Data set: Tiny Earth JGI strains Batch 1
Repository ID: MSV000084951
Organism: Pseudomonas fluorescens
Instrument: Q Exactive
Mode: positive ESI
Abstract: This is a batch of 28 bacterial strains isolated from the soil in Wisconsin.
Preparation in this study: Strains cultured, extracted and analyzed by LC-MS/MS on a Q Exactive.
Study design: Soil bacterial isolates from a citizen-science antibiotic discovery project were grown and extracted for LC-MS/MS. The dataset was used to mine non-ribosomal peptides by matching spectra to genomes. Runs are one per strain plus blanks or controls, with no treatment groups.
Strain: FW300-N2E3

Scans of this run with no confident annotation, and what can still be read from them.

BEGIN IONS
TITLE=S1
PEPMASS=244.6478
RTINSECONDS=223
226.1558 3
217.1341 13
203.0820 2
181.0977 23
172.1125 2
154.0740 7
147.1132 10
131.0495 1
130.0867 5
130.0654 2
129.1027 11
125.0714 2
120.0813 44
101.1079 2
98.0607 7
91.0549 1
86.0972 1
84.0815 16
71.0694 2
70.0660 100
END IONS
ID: No confident formula. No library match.

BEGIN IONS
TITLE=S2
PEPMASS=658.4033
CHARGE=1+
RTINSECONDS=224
588.2747 6
486.9345 6
476.0482 6
376.0333 5
299.2586 100 C18H35O3+
297.9126 6
177.0840 5
145.0497 7 C6H9O4+
123.1173 7 C9H15+
111.1172 8 C8H15+
107.0203 6
97.1017 5 C7H13+
95.0862 7 C7H11+
85.0289 9 C4H5O2+
71.0865 5 C5H11+
70.0661 11
END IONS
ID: Best ion formula, uncertain: C30H60NO14+.

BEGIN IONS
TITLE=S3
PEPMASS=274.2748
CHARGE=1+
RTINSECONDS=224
274.2749 100 C16H36NO2+ (precursor)
263.7589 2
256.2639 13 C16H34NO+ loss of H2O
235.7675 2
198.1336 2
130.0657 45
129.9853 2
126.0929 2
106.0870 11
105.0773 2
102.0919 4
88.0765 17
85.1019 2 C6H13+ loss of C10H23NO2
84.0816 2
70.0660 15
62.9919 2
57.0709 3 C4H9+
END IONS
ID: The ion is C16H36NO2+. Class: Fatty Acyls.
